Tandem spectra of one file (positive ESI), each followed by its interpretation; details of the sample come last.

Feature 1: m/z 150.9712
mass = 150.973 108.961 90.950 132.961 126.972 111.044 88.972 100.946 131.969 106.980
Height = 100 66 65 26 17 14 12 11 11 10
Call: Mass differences fit H2O to 132.961, C2H2O to 108.961, CO2 to 106.980, C2H4O2 to 90.950. No formula scored well. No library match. Elutes at 63 s.

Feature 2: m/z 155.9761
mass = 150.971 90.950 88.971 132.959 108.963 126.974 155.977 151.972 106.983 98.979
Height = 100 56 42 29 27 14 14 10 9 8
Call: Reads as inorganic or metal-containing ion. (p = 0.80). Elutes at 63 s.

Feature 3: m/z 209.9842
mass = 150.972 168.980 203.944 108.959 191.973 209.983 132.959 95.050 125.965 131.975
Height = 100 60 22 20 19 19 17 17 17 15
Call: Mass differences fit H2O to 191.973. Candidate ion formulas, none certain: C5H6KN3O2P+, score 0.09. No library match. Elutes at 64 s.

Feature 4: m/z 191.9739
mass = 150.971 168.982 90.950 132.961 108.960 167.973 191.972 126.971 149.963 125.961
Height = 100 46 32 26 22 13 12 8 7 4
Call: Reads as inorganic or metal-containing ion. (p = 0.80). Elutes at 64 s.

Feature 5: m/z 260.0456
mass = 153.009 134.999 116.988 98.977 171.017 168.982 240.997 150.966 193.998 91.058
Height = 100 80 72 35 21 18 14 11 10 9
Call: Mass differences fit C3H9NO2 to 168.982. Candidate ion formulas, none certain: C6H16NO6P2+, score 0.22. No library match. Elutes at 65 s.

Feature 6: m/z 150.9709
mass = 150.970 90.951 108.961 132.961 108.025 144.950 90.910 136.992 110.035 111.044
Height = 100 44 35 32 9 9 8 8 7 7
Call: Mass differences fit H2O to 132.961, C2H2O to 108.961, C2H4O2 to 90.951. No formula scored well. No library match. Elutes at 65 s.

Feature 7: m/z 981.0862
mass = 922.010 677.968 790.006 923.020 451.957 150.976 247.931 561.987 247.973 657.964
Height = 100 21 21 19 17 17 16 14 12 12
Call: Mass differences fit C3H9N to 922.010. No formula scored well. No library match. Elutes at 66 s.

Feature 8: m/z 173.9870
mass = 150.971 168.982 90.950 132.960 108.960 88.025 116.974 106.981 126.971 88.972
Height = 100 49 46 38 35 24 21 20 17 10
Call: Reads as inorganic or metal-containing ion. (p = 0.80). Elutes at 66 s.

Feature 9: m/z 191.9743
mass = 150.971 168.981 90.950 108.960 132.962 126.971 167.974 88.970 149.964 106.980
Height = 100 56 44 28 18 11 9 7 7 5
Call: Reads as inorganic or metal-containing ion. (p = 0.80). Elutes at 67 s.

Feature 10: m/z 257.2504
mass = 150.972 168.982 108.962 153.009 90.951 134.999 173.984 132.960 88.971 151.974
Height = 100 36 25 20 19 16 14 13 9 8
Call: Reads as inorganic or metal-containing ion. (p = 0.80). Elutes at 67 s.

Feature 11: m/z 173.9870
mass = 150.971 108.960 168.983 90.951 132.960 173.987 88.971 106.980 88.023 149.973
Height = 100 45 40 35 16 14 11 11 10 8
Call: Reads as inorganic or metal-containing ion. (p = 0.80). Elutes at 68 s.

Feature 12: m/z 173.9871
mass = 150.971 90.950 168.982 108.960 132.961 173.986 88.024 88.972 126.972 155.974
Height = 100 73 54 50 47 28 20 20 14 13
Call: Reads as inorganic or metal-containing ion. (p = 0.80). Elutes at 69 s.

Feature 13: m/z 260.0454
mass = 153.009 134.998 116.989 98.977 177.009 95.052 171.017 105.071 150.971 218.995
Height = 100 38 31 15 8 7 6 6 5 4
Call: Candidate ion formulas, none certain: C6H16NO6P2+, score 0.16. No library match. Elutes at 70 s.

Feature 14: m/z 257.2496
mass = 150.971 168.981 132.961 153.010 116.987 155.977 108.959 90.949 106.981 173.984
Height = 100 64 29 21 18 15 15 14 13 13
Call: Reads as inorganic or metal-containing ion. (p = 0.80). Elutes at 70 s.

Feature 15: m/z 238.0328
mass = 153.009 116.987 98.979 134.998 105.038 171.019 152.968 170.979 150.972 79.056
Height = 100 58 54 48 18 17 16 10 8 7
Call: No formula scored well. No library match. Elutes at 70 s.

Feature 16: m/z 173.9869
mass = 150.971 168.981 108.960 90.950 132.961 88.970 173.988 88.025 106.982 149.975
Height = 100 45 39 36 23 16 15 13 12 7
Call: Reads as inorganic or metal-containing ion. (p = 0.80). Elutes at 70 s.

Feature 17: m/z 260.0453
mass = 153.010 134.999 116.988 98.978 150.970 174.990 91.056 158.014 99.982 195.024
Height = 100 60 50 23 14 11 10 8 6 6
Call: Candidate ion formulas, none certain: C6H16NO6P2+, score 0.21. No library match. Elutes at 71 s.

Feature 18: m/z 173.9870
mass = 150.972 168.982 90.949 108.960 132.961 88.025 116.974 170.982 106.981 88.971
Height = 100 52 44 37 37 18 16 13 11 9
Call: Reads as inorganic or metal-containing ion. (p = 0.80). Elutes at 71 s.

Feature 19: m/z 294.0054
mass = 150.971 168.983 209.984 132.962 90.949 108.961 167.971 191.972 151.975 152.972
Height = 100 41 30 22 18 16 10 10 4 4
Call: Reads as inorganic or metal-containing ion. (p = 0.80). Elutes at 73 s.

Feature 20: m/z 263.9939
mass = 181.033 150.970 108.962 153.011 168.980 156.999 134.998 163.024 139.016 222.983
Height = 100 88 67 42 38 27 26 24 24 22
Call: No formula scored well. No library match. Elutes at 73 s.

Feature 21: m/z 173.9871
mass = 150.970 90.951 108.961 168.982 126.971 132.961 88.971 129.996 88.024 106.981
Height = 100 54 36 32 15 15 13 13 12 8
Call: Reads as inorganic or metal-containing ion. (p = 0.80). Elutes at 73 s.

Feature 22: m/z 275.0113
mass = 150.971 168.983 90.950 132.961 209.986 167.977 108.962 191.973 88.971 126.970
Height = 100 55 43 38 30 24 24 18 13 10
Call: Reads as inorganic or metal-containing ion. (p = 0.80). Elutes at 74 s.

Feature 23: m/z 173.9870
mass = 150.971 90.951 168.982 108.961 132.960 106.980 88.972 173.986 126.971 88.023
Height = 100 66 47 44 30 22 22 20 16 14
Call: Reads as inorganic or metal-containing ion. (p = 0.80). Elutes at 74 s.

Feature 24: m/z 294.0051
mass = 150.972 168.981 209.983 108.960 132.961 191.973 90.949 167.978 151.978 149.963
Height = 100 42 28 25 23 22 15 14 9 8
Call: Reads as inorganic or metal-containing ion. (p = 0.80). Elutes at 75 s.

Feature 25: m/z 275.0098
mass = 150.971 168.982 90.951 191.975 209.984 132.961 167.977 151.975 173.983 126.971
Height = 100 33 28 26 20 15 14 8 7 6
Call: Reads as inorganic or metal-containing ion. (p = 0.80). Elutes at 75 s.

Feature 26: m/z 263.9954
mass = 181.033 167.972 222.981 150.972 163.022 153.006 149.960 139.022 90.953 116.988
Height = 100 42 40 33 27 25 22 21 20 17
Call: No formula scored well. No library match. Elutes at 75 s.

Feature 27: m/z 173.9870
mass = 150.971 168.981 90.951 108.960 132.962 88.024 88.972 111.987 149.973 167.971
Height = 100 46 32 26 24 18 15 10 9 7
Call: Reads as inorganic or metal-containing ion. (p = 0.80). Elutes at 76 s.

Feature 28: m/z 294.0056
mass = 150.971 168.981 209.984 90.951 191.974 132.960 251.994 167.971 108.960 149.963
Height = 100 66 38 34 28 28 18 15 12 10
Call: Reads as inorganic or metal-containing ion. (p = 0.80). Elutes at 76 s.

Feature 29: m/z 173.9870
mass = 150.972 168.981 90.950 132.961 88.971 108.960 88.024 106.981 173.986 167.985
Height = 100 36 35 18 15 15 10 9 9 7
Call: Reads as inorganic or metal-containing ion. (p = 0.80). Elutes at 77 s.

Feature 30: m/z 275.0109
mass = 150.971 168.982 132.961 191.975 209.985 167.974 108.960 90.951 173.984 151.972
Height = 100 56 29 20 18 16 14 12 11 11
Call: Reads as inorganic or metal-containing ion. (p = 0.80). Elutes at 78 s.

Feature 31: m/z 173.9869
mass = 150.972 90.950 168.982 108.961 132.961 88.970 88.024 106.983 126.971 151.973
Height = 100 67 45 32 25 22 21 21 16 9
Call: Reads as inorganic or metal-containing ion. (p = 0.80). Elutes at 78 s.

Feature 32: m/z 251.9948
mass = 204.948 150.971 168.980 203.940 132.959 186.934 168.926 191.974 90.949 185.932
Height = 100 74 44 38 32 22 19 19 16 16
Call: Reads as inorganic or metal-containing ion. A better scan would help confirm this. (p = 0.78). Elutes at 80 s.

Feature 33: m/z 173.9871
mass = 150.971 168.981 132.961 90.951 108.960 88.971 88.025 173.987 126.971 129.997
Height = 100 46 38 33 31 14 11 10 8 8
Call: Reads as inorganic or metal-containing ion. (p = 0.80). Elutes at 80 s.

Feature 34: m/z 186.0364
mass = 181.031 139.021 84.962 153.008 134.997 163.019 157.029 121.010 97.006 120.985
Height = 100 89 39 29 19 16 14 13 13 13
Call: No formula scored well. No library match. Elutes at 81 s.

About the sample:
Organisms in the study include: Mus musculus, Leishmania major
Mass spectrometer: maXis
Title: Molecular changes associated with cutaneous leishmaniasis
